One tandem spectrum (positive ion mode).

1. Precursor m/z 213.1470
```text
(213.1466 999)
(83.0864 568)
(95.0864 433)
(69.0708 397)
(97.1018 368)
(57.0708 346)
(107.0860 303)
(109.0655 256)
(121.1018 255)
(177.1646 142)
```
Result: Low-mass fragments fit 107.0860 C8H11+, 57.0708 C4H9+. Eluted at 17.9 min.

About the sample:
Source given for the study: C57BL/6
Mass spectrometer: Q-Exactive
Study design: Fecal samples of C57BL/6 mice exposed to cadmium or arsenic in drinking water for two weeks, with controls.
Method: nanoLC Q-Exactive positive DDA
Data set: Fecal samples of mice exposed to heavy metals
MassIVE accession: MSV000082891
